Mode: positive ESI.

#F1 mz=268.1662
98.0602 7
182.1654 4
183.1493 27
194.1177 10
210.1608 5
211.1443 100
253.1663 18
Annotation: Ion formula probably C13H22N3O3+. This ion alone may not settle the call. tR 65 s.
Peak assignments: 211.1443 = C11H19N2O2+ (C2H3NO lost); 210.1608 = C11H20N3O+ (C2H2O2 lost); 194.1177 = C11H16NO2+ (C2H6N2O lost); 183.1493 = C10H19N2O+ (C3H3NO2 lost); 98.0602 = C5H8NO+

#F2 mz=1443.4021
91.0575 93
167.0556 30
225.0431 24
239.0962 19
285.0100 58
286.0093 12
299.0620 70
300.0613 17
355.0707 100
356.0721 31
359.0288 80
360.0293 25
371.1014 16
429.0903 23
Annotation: Likely siloxane background ion. tR 440 s.

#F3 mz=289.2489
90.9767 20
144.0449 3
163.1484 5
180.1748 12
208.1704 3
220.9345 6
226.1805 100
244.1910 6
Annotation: Ion formula probably C15H33N2O3+. tR 224 s.
Peak assignments: 244.1910 = C13H26NO3+ (C2H7N lost); 226.1805 = C13H24NO2+ (C2H9NO lost); 180.1748 = C12H22N+; 163.1484 = C12H19+

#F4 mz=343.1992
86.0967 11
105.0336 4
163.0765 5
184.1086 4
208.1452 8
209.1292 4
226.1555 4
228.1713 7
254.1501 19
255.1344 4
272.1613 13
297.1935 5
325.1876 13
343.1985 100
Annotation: Neutral losses: CH2O2 to 297.1935. By mass alone: 86.0967 C5H12N+. Commonly read as 86.0967 (leucine or isoleucine immonium), though other structures fit. No confident formula. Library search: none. tR 112 s.

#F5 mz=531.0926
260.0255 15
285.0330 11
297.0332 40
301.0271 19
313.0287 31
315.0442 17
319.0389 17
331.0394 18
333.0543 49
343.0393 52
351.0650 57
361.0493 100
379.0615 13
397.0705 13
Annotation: Tentative formulas, best first: C20H23N2O13S+ (score 0.39, explains 98%). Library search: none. tR 135 s.

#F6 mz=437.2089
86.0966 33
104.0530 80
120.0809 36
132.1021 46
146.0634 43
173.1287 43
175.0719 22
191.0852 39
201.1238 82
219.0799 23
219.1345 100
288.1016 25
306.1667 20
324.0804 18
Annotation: By mass alone: 173.1287 C8H17N2O2+, 132.1021 C6H14NO2+, 120.0809 C8H10N+, 86.0966 C5H12N+. Commonly read as 120.0809 (phenylalanine immonium), 86.0966 (leucine or isoleucine immonium), though other structures fit. No confident formula. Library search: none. tR 109 s.

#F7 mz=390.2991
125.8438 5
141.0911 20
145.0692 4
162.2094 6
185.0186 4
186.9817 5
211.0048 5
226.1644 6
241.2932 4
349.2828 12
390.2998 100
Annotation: Composition C22H41NNaO3+; not identified further. This ion alone may not settle the call. tR 329 s.

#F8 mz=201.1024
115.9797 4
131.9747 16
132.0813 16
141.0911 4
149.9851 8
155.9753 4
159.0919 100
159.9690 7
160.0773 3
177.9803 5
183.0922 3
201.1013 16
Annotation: Ion formula probably C12H13N2O+. tR 152 s.
Peak assignments: 201.1013 = C12H13N2O+ precursor; 159.0919 = C10H11N2+ (C2H2O lost); 132.0813 = C9H10N+ (C3H3NO lost)
Structure candidates for C12H14N2O2 [M+H-H2O]+, most likely first: 0.30 N-Acetylserotonin, CC(=O)NCCc1c[nH]c2ccc(O)cc12; 0.70 other

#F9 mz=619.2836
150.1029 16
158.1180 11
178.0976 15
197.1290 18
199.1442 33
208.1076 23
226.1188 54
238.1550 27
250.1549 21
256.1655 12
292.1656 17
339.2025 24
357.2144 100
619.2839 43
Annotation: By mass alone: 158.1180 C8H16NO2+. No confident formula. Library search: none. tR 145 s.

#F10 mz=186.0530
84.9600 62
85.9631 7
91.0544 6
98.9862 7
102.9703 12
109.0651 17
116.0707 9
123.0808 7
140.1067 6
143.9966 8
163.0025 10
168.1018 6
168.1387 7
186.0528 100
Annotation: By mass alone: 109.0651 C7H9O+, 91.0544 C7H7+. No confident formula. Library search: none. tR 115 s.

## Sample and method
Organism or sample type: Bacillus subtilis
Acquired on: Q Exactive
Study design: Bacillus subtilis variants recovered before (pre-ST) and after (post-ST) coculture with the soil fungus Setophoma terrestris were profiled by LC-MS/MS. The study asks how the metabolome changed, notably lipopeptides, and what drives the gain of antifungal activity. Many runs here (Bsub4_N) are bioactivity-guided fractions.
Preparation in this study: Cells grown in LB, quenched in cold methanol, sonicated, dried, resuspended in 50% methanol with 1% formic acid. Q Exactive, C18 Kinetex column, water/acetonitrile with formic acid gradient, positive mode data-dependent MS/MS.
Project: Bacillus-Fungus interaction IV
